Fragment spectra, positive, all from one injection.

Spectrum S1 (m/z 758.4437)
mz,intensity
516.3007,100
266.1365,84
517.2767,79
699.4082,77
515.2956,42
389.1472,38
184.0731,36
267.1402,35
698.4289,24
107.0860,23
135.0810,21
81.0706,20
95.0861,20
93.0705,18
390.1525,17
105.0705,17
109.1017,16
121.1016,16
Fragments with one fitting formula: 135.0810 C9H11O+, 121.1016 C9H13+, 109.1017 C8H13+, 107.0860 C8H11+, 105.0705 C8H9+, 95.0861 C7H11+, 93.0705 C7H9+. No confident formula. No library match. RT 714 s.

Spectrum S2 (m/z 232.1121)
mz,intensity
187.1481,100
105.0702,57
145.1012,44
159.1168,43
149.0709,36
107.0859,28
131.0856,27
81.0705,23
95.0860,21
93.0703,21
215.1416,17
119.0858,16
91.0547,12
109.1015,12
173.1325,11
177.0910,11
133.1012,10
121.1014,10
Fragments with one fitting formula: 109.1015 C8H13+, 107.0859 C8H11+, 95.0860 C7H11+, 93.0703 C7H9+, 91.0547 C7H7+, 81.0705 C6H9+. No confident formula. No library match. RT 683 s.

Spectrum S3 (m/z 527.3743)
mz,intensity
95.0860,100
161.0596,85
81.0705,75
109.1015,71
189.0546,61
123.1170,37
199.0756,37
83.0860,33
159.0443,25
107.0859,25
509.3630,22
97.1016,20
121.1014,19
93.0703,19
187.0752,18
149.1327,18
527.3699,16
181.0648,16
Ranked ion formulas (unconfirmed): C33H51O5+ (score 0.82, explains 100%). Assuming C33H51O5+: assigned ions: 509.3630 C33H49O4+, 199.0756 C13H11O2+, 189.0546 C11H9O3+, 187.0752 C12H11O2+, 181.0648 C13H9O+, 161.0596 C10H9O2+, 159.0443 C10H7O2+, 149.1327 C11H17+, 123.1170 C9H15+, 121.1014 C9H13+, 109.1015 C8H13+, 107.0859 C8H11+, 97.1016 C7H13+, 95.0860 C7H11+, 93.0703 C7H9+, 83.0860 C6H11+, 81.0705 C6H9+. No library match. RT 855 s.

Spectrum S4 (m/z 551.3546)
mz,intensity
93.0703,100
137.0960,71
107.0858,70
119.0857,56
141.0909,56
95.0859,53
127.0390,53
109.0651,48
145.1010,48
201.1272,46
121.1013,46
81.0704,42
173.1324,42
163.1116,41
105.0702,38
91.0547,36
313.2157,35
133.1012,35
Ion formula probably C29H52NaO8+. Another ion of the same compound would help confirm this. Confidence 0.61. RT 777 s.
Assigned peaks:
  81.0704: C6H9+
  91.0547: C7H7+
  93.0703: C7H9+
  95.0859: C7H11+
  105.0702: C8H9+
  107.0858: C8H11+
  109.0651: C7H9O+
  119.0857: C9H11+
  121.1013: C9H13+
  127.0390: C6H7O3+
  133.1012: C10H13+
  137.0960: C9H13O+
  141.0909: C8H13O2+
  145.1010: C11H13+
  163.1116: C11H15O+
  173.1324: C13H17+
  201.1272: C14H17O+

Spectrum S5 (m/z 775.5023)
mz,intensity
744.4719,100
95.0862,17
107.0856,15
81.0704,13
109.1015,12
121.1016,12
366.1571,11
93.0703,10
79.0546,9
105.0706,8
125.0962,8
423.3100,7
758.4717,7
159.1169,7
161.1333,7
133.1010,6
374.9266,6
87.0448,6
Fragments with one fitting formula: 161.1333 C12H17+, 159.1169 C12H15+, 133.1010 C10H13+, 125.0962 C8H13O+, 121.1016 C9H13+, 109.1015 C8H13+, 107.0856 C8H11+, 105.0706 C8H9+, 95.0862 C7H11+, 93.0703 C7H9+, 81.0704 C6H9+, 79.0546 C6H7+. No confident formula. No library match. RT 854 s.

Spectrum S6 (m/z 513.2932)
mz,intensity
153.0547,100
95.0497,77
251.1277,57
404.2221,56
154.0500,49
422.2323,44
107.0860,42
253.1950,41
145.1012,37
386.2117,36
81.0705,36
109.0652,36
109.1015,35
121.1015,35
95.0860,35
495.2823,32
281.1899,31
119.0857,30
Precursor loses H2O to 495.2823. Fragments with one fitting formula: 154.0500 C7H8NO3+, 153.0547 C8H9O3+, 145.1012 C11H13+, 121.1015 C9H13+, 119.0857 C9H11+, 109.1015 C8H13+, 109.0652 C7H9O+, 107.0860 C8H11+, 95.0860 C7H11+, 95.0497 C6H7O+, 81.0705 C6H9+. Ranked ion formulas (unconfirmed): C27H42N2NaO6+ (score 0.38, explains 100%). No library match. RT 772 s.

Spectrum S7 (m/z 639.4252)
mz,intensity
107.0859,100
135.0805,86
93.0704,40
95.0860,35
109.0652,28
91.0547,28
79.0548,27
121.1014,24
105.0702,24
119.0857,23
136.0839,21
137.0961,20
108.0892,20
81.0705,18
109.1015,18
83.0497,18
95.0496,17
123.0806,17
Ion formula probably C39H59O7+. Confidence 0.51. RT 759 s.
Assigned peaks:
  79.0548: C6H7+
  81.0705: C6H9+
  83.0497: C5H7O+
  91.0547: C7H7+
  93.0704: C7H9+
  95.0496: C6H7O+
  95.0860: C7H11+
  105.0702: C8H9+
  107.0859: C8H11+
  109.0652: C7H9O+
  109.1015: C8H13+
  119.0857: C9H11+
  121.1014: C9H13+
  123.0806: C8H11O+
  135.0805: C9H11O+
  137.0961: C9H13O+
Structure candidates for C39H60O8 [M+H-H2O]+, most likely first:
  C=CC=CCCC1OC2CCC3(C)OC4C(O)CC5(C)OC(CCC=C(C)C(C)=CC=O)C(C)CC5OC4CC3OC2CCC1(C)O (0.15)
  none of these (0.85)

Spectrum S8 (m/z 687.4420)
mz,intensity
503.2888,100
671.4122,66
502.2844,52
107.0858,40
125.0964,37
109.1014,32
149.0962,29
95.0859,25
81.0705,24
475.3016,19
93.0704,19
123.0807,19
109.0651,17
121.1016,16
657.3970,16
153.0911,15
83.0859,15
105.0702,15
Fragments with one fitting formula: 149.0962 C10H13O+, 125.0964 C8H13O+, 123.0807 C8H11O+, 121.1016 C9H13+, 109.1014 C8H13+, 109.0651 C7H9O+, 107.0858 C8H11+, 105.0702 C8H9+, 95.0859 C7H11+, 93.0704 C7H9+, 83.0859 C6H11+, 81.0705 C6H9+. No confident formula. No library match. RT 832 s.

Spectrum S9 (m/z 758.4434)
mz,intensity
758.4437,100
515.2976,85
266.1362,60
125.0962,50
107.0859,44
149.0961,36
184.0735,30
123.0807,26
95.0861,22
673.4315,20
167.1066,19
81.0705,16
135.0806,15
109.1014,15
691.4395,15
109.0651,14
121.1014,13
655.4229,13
Fragments with one fitting formula: 149.0961 C10H13O+, 135.0806 C9H11O+, 125.0962 C8H13O+, 123.0807 C8H11O+, 121.1014 C9H13+, 109.1014 C8H13+, 109.0651 C7H9O+, 107.0859 C8H11+, 95.0861 C7H11+, 81.0705 C6H9+. No confident formula. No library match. RT 766 s.

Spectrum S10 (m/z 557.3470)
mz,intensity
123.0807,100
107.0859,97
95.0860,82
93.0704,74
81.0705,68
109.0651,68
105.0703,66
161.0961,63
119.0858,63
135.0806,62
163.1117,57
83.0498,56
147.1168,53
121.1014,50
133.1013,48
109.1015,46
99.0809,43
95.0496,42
Ion C33H49O7+, likely [M+H]+ of C33H48O7; structure open. Confidence 0.81. RT 678 s.
Assigned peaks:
  81.0705: C6H9+
  83.0498: C5H7O+
  93.0704: C7H9+
  95.0496: C6H7O+
  95.0860: C7H11+
  99.0809: C6H11O+
  105.0703: C8H9+
  107.0859: C8H11+
  109.0651: C7H9O+
  109.1015: C8H13+
  119.0858: C9H11+
  121.1014: C9H13+
  123.0807: C8H11O+
  133.1013: C10H13+
  135.0806: C9H11O+
  147.1168: C11H15+
  161.0961: C11H13O+
  163.1117: C11H15O+
Structure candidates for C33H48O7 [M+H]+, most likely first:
  Kazusamycin, CCC(C=CC1OC(=O)C=CC1C)=CC(C)CC=CC(C)=CC(CO)C(=O)C(C)C(O)C(C)CC(C)=CC(=O)O (0.10)
  none of these (0.90)

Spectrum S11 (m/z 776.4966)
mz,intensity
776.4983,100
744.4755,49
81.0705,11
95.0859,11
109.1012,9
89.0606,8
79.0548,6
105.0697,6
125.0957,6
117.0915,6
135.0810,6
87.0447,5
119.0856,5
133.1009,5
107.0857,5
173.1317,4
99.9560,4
Fragments with one fitting formula: 135.0810 C9H11O+, 133.1009 C10H13+, 119.0856 C9H11+, 117.0915 C6H13O2+, 109.1012 C8H13+, 107.0857 C8H11+, 105.0697 C8H9+, 95.0859 C7H11+, 87.0447 C4H7O2+, 81.0705 C6H9+, 79.0548 C6H7+. No confident formula. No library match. RT 856 s.

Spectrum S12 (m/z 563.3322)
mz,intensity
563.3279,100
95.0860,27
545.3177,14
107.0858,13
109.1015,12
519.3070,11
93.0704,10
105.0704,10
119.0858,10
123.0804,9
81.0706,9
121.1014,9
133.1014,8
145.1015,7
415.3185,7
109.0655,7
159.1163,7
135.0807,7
Fragments with one fitting formula: 145.1015 C11H13+, 135.0807 C9H11O+, 133.1014 C10H13+, 123.0804 C8H11O+, 121.1014 C9H13+, 119.0858 C9H11+, 109.1015 C8H13+, 109.0655 C7H9O+, 107.0858 C8H11+, 105.0704 C8H9+, 95.0860 C7H11+, 93.0704 C7H9+, 81.0706 C6H9+. No confident formula. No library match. RT 839 s.

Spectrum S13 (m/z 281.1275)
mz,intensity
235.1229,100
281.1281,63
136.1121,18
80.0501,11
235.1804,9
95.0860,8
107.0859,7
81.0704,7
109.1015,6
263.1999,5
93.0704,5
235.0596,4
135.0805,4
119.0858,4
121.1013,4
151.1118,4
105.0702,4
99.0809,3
Precursor loses CH2O2 to 235.1229. Fragments with one fitting formula: 136.1121 C9H14N+, 109.1015 C8H13+, 107.0859 C8H11+, 95.0860 C7H11+, 81.0704 C6H9+, 80.0501 C5H6N+. Ranked ion formulas (unconfirmed): C17H17N2O2+ (score 0.43, explains 87%); C9H21N4O4S+ (score 0.14, explains 80%). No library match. RT 677 s.

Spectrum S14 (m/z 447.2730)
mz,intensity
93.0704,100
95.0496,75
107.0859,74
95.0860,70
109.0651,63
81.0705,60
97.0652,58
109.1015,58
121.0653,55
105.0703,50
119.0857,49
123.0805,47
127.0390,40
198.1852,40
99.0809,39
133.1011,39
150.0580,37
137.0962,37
Ion formula probably C26H39O6+. Confidence 0.86. RT 751 s.
Assigned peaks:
  81.0705: C6H9+
  93.0704: C7H9+
  95.0496: C6H7O+
  95.0860: C7H11+
  97.0652: C6H9O+
  99.0809: C6H11O+
  105.0703: C8H9+
  107.0859: C8H11+
  109.0651: C7H9O+
  109.1015: C8H13+
  119.0857: C9H11+
  121.0653: C8H9O+
  123.0805: C8H11O+
  127.0390: C6H7O3+
  133.1011: C10H13+
  137.0962: C9H13O+

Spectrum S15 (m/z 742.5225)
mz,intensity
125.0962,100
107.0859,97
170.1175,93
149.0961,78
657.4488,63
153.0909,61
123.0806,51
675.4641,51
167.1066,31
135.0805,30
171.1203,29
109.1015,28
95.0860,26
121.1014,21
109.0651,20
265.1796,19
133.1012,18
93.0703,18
Fragments with one fitting formula: 170.1175 C9H16NO2+, 149.0961 C10H13O+, 135.0805 C9H11O+, 133.1012 C10H13+, 125.0962 C8H13O+, 123.0806 C8H11O+, 121.1014 C9H13+, 109.1015 C8H13+, 109.0651 C7H9O+, 107.0859 C8H11+, 95.0860 C7H11+, 93.0703 C7H9+. No confident formula. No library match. RT 847 s.

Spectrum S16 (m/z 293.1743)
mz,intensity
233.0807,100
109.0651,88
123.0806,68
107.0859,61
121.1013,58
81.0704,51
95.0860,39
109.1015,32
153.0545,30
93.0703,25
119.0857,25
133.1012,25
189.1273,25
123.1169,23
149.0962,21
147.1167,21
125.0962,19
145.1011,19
Composition C17H25O4+; not identified further. Confidence 0.99. RT 781 s.
Assigned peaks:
  81.0704: C6H9+
  93.0703: C7H9+
  95.0860: C7H11+ (C10H14O4 lost)
  107.0859: C8H11+ (C9H14O4 lost)
  109.0651: C7H9O+ (C10H16O3 lost)
  109.1015: C8H13+ (C9H12O4 lost)
  119.0857: C9H11+ (C8H14O4 lost)
  121.1013: C9H13+ (C8H12O4 lost)
  123.0806: C8H11O+ (C9H14O3 lost)
  123.1169: C9H15+ (C8H10O4 lost)
  125.0962: C8H13O+ (C9H12O3 lost)
  133.1012: C10H13+ (C7H12O4 lost)
  145.1011: C11H13+ (C6H12O4 lost)
  147.1167: C11H15+ (C6H10O4 lost)
  149.0962: C10H13O+ (C7H12O3 lost)
  153.0545: C8H9O3+ (C9H16O lost)
  189.1273: C13H17O+ (C4H8O3 lost)

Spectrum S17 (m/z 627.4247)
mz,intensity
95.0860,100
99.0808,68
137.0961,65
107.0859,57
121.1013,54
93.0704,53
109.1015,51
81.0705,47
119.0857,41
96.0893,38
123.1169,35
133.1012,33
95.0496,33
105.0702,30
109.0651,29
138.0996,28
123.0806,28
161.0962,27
Ranked ion formulas (unconfirmed): C38H59O7+ (score 0.68, explains 91%). If right, neutral C38H58O7, [M+H]+. Assuming C38H59O7+: peaks explained: 161.0962 C11H13O+, 137.0961 C9H13O+, 133.1012 C10H13+, 123.1169 C9H15+, 123.0806 C8H11O+, 121.1013 C9H13+, 119.0857 C9H11+, 109.1015 C8H13+, 109.0651 C7H9O+, 107.0859 C8H11+, 105.0702 C8H9+, 99.0808 C6H11O+, 95.0860 C7H11+, 95.0496 C6H7O+, 93.0704 C7H9+, 81.0705 C6H9+. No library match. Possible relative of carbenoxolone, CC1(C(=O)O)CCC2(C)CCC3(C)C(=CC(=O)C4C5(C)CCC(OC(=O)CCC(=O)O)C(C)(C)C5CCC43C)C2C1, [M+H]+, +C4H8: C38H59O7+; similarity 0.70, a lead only. RT 803 s.

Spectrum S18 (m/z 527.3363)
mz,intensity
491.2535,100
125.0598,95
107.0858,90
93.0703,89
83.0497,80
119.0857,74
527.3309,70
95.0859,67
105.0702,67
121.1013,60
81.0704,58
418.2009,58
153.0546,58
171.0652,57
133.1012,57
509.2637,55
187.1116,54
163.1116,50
Fragments with one fitting formula: 153.0546 C8H9O3+, 133.1012 C10H13+, 125.0598 C7H9O2+, 121.1013 C9H13+, 119.0857 C9H11+, 107.0858 C8H11+, 105.0702 C8H9+, 95.0859 C7H11+, 93.0703 C7H9+, 83.0497 C5H7O+, 81.0704 C6H9+. No confident formula. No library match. RT 720 s.

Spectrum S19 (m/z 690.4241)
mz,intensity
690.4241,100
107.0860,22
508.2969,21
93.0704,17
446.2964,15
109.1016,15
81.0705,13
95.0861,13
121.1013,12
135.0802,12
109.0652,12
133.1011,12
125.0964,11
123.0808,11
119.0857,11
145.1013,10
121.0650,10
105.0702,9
Fragments with one fitting formula: 145.1013 C11H13+, 133.1011 C10H13+, 125.0964 C8H13O+, 123.0808 C8H11O+, 121.1013 C9H13+, 121.0650 C8H9O+, 119.0857 C9H11+, 109.1016 C8H13+, 109.0652 C7H9O+, 107.0860 C8H11+, 105.0702 C8H9+, 95.0861 C7H11+, 93.0704 C7H9+, 81.0705 C6H9+. No confident formula. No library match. RT 704 s.

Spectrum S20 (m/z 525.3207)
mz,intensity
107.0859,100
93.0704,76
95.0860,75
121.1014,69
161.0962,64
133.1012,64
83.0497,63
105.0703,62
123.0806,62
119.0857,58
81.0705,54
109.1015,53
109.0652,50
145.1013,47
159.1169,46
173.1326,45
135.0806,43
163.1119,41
Ion formula probably C32H45O6+. Confidence 0.61. RT 747 s.
Assigned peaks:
  81.0705: C6H9+
  83.0497: C5H7O+
  93.0704: C7H9+
  95.0860: C7H11+
  105.0703: C8H9+
  107.0859: C8H11+
  109.0652: C7H9O+
  109.1015: C8H13+
  119.0857: C9H11+
  121.1014: C9H13+
  123.0806: C8H11O+
  133.1012: C10H13+
  135.0806: C9H11O+
  145.1013: C11H13+
  159.1169: C12H15+
  161.0962: C11H13O+
  163.1119: C11H15O+
  173.1326: C13H17+

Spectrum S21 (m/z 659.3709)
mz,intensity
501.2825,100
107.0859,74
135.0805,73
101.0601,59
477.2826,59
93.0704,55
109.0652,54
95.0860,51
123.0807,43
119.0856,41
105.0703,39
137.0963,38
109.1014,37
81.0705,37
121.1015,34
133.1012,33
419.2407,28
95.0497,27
Fragments with one fitting formula: 137.0963 C9H13O+, 135.0805 C9H11O+, 133.1012 C10H13+, 123.0807 C8H11O+, 121.1015 C9H13+, 119.0856 C9H11+, 109.1014 C8H13+, 109.0652 C7H9O+, 107.0859 C8H11+, 105.0703 C8H9+, 101.0601 C5H9O2+, 95.0860 C7H11+, 95.0497 C6H7O+, 93.0704 C7H9+, 81.0705 C6H9+. No confident formula. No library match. RT 700 s.

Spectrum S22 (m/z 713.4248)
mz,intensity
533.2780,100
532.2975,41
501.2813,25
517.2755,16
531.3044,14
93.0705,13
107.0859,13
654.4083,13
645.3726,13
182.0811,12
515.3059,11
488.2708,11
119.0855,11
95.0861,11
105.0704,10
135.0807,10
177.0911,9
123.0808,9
Fragments with one fitting formula: 135.0807 C9H11O+, 123.0808 C8H11O+, 119.0855 C9H11+, 107.0859 C8H11+, 105.0704 C8H9+, 95.0861 C7H11+, 93.0705 C7H9+. No confident formula. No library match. RT 707 s.

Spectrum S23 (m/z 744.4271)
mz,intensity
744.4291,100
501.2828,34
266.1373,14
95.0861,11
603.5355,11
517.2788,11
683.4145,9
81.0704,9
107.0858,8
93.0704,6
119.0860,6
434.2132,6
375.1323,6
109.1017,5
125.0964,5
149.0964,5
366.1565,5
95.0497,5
Fragments with one fitting formula: 149.0964 C10H13O+, 125.0964 C8H13O+, 119.0860 C9H11+, 109.1017 C8H13+, 107.0858 C8H11+, 95.0861 C7H11+, 95.0497 C6H7O+, 93.0704 C7H9+, 81.0704 C6H9+. No confident formula. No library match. RT 707 s.

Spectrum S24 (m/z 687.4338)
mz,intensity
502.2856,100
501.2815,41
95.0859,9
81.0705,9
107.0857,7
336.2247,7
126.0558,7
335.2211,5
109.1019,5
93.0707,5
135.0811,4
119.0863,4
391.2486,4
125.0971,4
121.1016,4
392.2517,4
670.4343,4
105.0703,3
Fragments with one fitting formula: 126.0558 C6H8NO2+, 107.0857 C8H11+, 95.0859 C7H11+, 81.0705 C6H9+. No confident formula. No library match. RT 838 s.

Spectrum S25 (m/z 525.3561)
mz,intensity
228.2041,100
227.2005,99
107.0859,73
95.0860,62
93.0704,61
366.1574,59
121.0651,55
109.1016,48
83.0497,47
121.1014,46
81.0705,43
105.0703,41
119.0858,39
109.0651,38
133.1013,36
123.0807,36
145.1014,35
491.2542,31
Fragments with one fitting formula: 145.1014 C11H13+, 133.1013 C10H13+, 123.0807 C8H11O+, 121.1014 C9H13+, 121.0651 C8H9O+, 119.0858 C9H11+, 109.1016 C8H13+, 109.0651 C7H9O+, 107.0859 C8H11+, 105.0703 C8H9+, 95.0860 C7H11+, 93.0704 C7H9+, 83.0497 C5H7O+, 81.0705 C6H9+. No confident formula. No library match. RT 764 s.

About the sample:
Species: Streptomyces scabies
Mass spectrometer: Q Exactive
Sample: extract: methanol; medium: MYM; genotype: knockout
Title: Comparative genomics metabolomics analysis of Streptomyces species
